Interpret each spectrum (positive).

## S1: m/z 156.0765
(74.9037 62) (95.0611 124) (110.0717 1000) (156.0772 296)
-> Likely formula C6H9N3O2 ([M+H]+, ion C6H10N3O2+). RT = 16.5 min Collision energy 35.
Peak assignments: 156.0772 precursor | 110.0717 C5H8N3+ | 95.0611 C5H7N2+
Structure candidates for C6H9N3O2 [M+H]+, most likely first: histidine, NC(Cc1c[nH]cn1)C(=O)O, p=32% | 3-(1-Pyrazolyl)-alanine, NC(Cn1cccn1)C(=O)O, p=4% | Cc1ncc(N)n1CC(=O)O (in silico), p=4% | none of these, p=60%

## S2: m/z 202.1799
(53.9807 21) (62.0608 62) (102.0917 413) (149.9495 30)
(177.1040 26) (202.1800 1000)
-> [M+H]+ of C11H23NO2, probably 4-Hydroxy-1-(2-hydroxyethyl)-2,2,6,6-tetramethylpiperidine, CC1(C)CC(O)CC(C)(C)N1CCO. RT = 16.5 min Collision energy 35.
Peak assignments: 202.1800 precursor | 102.0917 C5H12NO+ | 62.0608 C2H8NO+
Structure candidates for C11H23NO2 [M+H]+, most likely first: 4-Hydroxy-1-(2-hydroxyethyl)-2,2,6,6-tetramethylpiperidine, CC1(C)CC(O)CC(C)(C)N1CCO, p=77% | 1-(methoxymethyl)-2,2,6,6-tetramethylpiperidin-4-ol, COCN1C(C)(C)CC(O)CC1(C)C, p=3% | none of these, p=20%

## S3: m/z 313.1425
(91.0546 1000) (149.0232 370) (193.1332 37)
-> Likely Benzyl butyl phthalate, CCCCOC(=O)c1ccccc1C(=O)OCc1ccccc1 or a close isomer (C19H20O4, [M+H]+). RT = 16.6 min Collision energy 35.
Peak assignments: 149.0232 C8H5O3+ | 91.0546 C7H7+
Structure candidates for C19H20O4 [M+H]+, most likely first: Benzyl butyl phthalate, CCCCOC(=O)c1ccccc1C(=O)OCc1ccccc1, p=86% | none of these, p=14%

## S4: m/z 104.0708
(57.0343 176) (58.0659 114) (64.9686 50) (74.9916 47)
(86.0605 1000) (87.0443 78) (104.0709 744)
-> Tentatively 3-aminoisobutanoic acid, CC(CN)C(=O)O (C4H9NO2, [M+H]+). RT = 16.6 min Collision energy 35.
Peak assignments: 104.0709 precursor | 87.0443 C4H7O2+ | 86.0605 C4H8NO+ | 58.0659 C3H8N+ | 57.0343 C3H5O+
Structure candidates for C4H9NO2 [M+H]+, most likely first: 3-aminoisobutanoic acid, CC(CN)C(=O)O, p=62% | none of these, p=38%

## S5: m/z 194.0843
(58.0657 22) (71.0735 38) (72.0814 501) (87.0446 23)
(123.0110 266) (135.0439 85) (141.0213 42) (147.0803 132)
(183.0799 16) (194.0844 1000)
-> Best ion formula, uncertain: C7H16NO3S+. RT = 16.7 min Collision energy 35.
Peak assignments: 194.0844 precursor | 123.0110 C3H7O3S+ | 87.0446 C4H7O2+ | 72.0814 C4H10N+ | 58.0657 C3H8N+

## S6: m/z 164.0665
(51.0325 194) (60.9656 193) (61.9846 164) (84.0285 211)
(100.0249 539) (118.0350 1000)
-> Reads as magnesium adduct ion (MgC6H10N3O+). RT = 16.7 min Collision energy 35.

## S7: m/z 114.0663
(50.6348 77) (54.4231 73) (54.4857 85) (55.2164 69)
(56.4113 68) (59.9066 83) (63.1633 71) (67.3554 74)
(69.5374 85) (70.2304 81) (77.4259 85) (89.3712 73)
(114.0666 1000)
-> Best ion formula, uncertain: C4H8N3O+. This ion alone may not settle the call. The spectrum may be mixed. RT = 16.7 min Collision energy 35.

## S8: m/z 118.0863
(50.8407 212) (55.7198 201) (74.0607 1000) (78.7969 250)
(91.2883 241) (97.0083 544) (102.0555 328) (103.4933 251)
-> Ion formula C5H12NO2+; adduct and structure open. Some main peaks are unassigned, so the spectrum may be mixed. RT = 16.8 min Collision energy 35.

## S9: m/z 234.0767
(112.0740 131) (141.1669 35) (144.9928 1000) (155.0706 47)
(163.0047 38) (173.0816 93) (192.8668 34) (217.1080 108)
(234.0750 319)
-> Tentatively C[N+](C)(CCO)CCCS(=O)(=O)[O-] (C7H17NO4S, [M+Na]+). RT = 16.8 min Collision energy 35.
Peak assignments: 234.0750 precursor | 144.9928 C3H6NaO3S+ | 112.0740 C4H11NNaO+
Structure candidates for C7H17NO4S [M+Na]+, most likely first: C[N+](C)(CCO)CCCS(=O)(=O)[O-], p=59% | none of these, p=41%

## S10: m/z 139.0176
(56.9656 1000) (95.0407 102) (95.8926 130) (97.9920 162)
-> Reads as inorganic or metal-containing ion. RT = 16.9 min Collision energy 35.

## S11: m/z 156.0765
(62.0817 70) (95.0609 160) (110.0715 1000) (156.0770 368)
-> Likely formula C6H9N3O2 ([M+H]+, ion C6H10N3O2+). RT = 16.9 min Collision energy 35.
Peak assignments: 156.0770 precursor | 110.0715 C5H8N3+ | 95.0609 C5H7N2+
Structure candidates for C6H9N3O2 [M+H]+, most likely first: histidine, NC(Cc1c[nH]cn1)C(=O)O, p=32% | 3-Imidazolyl-alanine, NC(Cc1ncc[nH]1)C(=O)O, p=7% | Cc1ncc(N)n1CC(=O)O (in silico), p=4% | none of these, p=57%

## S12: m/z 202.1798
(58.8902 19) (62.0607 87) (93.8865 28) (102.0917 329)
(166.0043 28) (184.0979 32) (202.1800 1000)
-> [M+H]+ of C11H23NO2, probably 4-Hydroxy-1-(2-hydroxyethyl)-2,2,6,6-tetramethylpiperidine, CC1(C)CC(O)CC(C)(C)N1CCO. RT = 16.9 min Collision energy 35.
Peak assignments: 202.1800 precursor | 102.0917 C5H12NO+ | 62.0607 C2H8NO+
Structure candidates for C11H23NO2 [M+H]+, most likely first: 4-Hydroxy-1-(2-hydroxyethyl)-2,2,6,6-tetramethylpiperidine, CC1(C)CC(O)CC(C)(C)N1CCO, p=75% | none of these, p=25%

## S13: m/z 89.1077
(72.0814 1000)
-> [M+H]+ of C4H12N2, probably Putrescine, NCCCCN. RT = 17.0 min Collision energy 35.
Peak assignments: 72.0814 C4H10N+
Structure candidates for C4H12N2 [M+H]+, most likely first: Putrescine, NCCCCN, p=90% | none of these, p=10%

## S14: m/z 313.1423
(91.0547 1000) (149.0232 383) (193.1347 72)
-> Likely Benzyl butyl phthalate, CCCCOC(=O)c1ccccc1C(=O)OCc1ccccc1 or a close isomer (C19H20O4, [M+H]+). Class: Benzene and substituted derivatives. RT = 17.0 min Collision energy 35.
Peak assignments: 149.0232 C8H5O3+ | 91.0547 C7H7+
Structure candidates for C19H20O4 [M+H]+, most likely first: Benzyl butyl phthalate, CCCCOC(=O)c1ccccc1C(=O)OCc1ccccc1, p=86% | none of these, p=14%

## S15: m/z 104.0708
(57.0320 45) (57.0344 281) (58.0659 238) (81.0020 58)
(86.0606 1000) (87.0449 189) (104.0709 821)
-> Tentatively 3-aminoisobutanoic acid, CC(CN)C(=O)O (C4H9NO2, [M+H]+). RT = 17.0 min Collision energy 35.
Peak assignments: 104.0709 precursor | 87.0449 C4H7O2+ | 86.0606 C4H8NO+ | 58.0659 C3H8N+ | 57.0344 C3H5O+
Structure candidates for C4H9NO2 [M+H]+, most likely first: 3-aminoisobutanoic acid, CC(CN)C(=O)O, p=60% | none of these, p=40%

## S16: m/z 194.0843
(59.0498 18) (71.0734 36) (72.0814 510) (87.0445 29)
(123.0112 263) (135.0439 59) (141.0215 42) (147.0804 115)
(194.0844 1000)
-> Best ion formula, uncertain: C7H16NO3S+. RT = 17.1 min Collision energy 35.
Peak assignments: 194.0844 precursor | 123.0112 C3H7O3S+ | 87.0445 C4H7O2+ | 72.0814 C4H10N+

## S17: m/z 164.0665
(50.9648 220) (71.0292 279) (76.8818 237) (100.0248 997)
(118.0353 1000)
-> Reads as magnesium adduct ion (MgC6H10N3O+). A better scan would help confirm this. RT = 17.1 min Collision energy 35.

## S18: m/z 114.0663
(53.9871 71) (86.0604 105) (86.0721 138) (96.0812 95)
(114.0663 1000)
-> Best ion formula, uncertain: C4H8N3O+. The spectrum may be mixed. RT = 17.1 min Collision energy 35.

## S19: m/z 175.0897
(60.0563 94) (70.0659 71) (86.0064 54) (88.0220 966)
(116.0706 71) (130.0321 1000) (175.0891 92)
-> Tentatively N,N-dimethylmorpholine-4-carbothioamide, CN(C)C(=S)N1CCOCC1 (C7H14N2OS, [M+H]+). RT = 17.1 min Collision energy 35.
Peak assignments: 175.0891 precursor | 130.0321 C5H8NOS+ | 88.0220 C3H6NS+ | 86.0064 C3H4NS+ | 70.0659 C4H8N+
Structure candidates for C7H14N2OS [M+H]+, most likely first: N,N-dimethylmorpholine-4-carbothioamide, CN(C)C(=S)N1CCOCC1, p=58% | none of these, p=42%

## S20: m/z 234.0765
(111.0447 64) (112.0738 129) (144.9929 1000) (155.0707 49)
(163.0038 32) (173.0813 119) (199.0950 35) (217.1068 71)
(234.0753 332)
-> Tentatively C[N+](C)(CCO)CCCS(=O)(=O)[O-] (C7H17NO4S, [M+Na]+). RT = 17.2 min Collision energy 35.
Peak assignments: 234.0753 precursor | 144.9929 C3H6NaO3S+ | 112.0738 C4H11NNaO+ | 111.0447 C6H7O2+
Structure candidates for C7H17NO4S [M+Na]+, most likely first: C[N+](C)(CCO)CCCS(=O)(=O)[O-], p=59% | none of these, p=41%

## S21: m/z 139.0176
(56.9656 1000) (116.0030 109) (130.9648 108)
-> Reads as calcium adduct ion (CaC4H7N2O+). A better scan would help confirm this. RT = 17.3 min Collision energy 35.

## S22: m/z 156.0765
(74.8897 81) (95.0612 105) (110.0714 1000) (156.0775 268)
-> Likely formula C6H9N3O2 ([M+H]+, ion C6H10N3O2+). RT = 17.3 min Collision energy 35.
Peak assignments: 156.0775 precursor | 110.0714 C5H8N3+ | 95.0612 C5H7N2+
Structure candidates for C6H9N3O2 [M+H]+, most likely first: histidine, NC(Cc1c[nH]cn1)C(=O)O, p=38% | 3-(1-Pyrazolyl)-alanine, NC(Cn1cccn1)C(=O)O, p=4% | Cc1ncc(N)n1CC(=O)O (in silico), p=4% | none of these, p=54%

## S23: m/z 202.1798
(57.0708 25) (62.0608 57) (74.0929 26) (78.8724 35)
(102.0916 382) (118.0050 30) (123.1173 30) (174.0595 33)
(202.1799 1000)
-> [M+H]+ of C11H23NO2, probably 4-Hydroxy-1-(2-hydroxyethyl)-2,2,6,6-tetramethylpiperidine, CC1(C)CC(O)CC(C)(C)N1CCO. RT = 17.3 min Collision energy 35.
Peak assignments: 202.1799 precursor | 123.1173 C9H15+ | 102.0916 C5H12NO+ | 62.0608 C2H8NO+ | 57.0708 C4H9+
Structure candidates for C11H23NO2 [M+H]+, most likely first: 4-Hydroxy-1-(2-hydroxyethyl)-2,2,6,6-tetramethylpiperidine, CC1(C)CC(O)CC(C)(C)N1CCO, p=76% | 1-(2-hydroxyethyl)-2,2,5,6-tetramethylpiperidin-4-ol, CC1C(O)CC(C)(C)N(CCO)C1C, p=4% | 1-(2-hydroxyethyl)-2,2,5,5-tetramethylpiperidin-4-ol, CC1(C)CN(CCO)C(C)(C)CC1O, p=4% | none of these, p=16%

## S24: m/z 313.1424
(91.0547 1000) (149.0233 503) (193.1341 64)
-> Likely Benzyl butyl phthalate, CCCCOC(=O)c1ccccc1C(=O)OCc1ccccc1 or a close isomer (C19H20O4, [M+H]+). Class: Benzene and substituted derivatives. RT = 17.4 min Collision energy 35.
Peak assignments: 149.0233 C8H5O3+ | 91.0547 C7H7+
Structure candidates for C19H20O4 [M+H]+, most likely first: Benzyl butyl phthalate, CCCCOC(=O)c1ccccc1C(=O)OCc1ccccc1, p=86% | none of these, p=14%

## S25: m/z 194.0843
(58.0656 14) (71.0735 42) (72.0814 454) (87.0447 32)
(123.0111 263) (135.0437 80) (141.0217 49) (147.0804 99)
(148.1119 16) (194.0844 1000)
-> Best ion formula, uncertain: C7H16NO3S+. RT = 17.4 min Collision energy 35.
Peak assignments: 194.0844 precursor | 123.0111 C3H7O3S+ | 87.0447 C4H7O2+ | 72.0814 C4H10N+

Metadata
Source: Mus musculus
MS platform: Thermo Q Exactive Orbitrap
Study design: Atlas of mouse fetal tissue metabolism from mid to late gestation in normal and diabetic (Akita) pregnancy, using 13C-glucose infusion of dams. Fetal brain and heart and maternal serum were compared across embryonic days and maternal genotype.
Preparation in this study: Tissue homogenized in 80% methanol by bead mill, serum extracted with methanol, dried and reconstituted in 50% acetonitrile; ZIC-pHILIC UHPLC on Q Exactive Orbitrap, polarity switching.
Genotype: Akita diabetic dam
Health: diabetic pregnancy (hyperglycemic)
Treatment: 13C-glucose infusion of dam for 3 hours
Time: embryonic day 15
Material: fetal brain
Study: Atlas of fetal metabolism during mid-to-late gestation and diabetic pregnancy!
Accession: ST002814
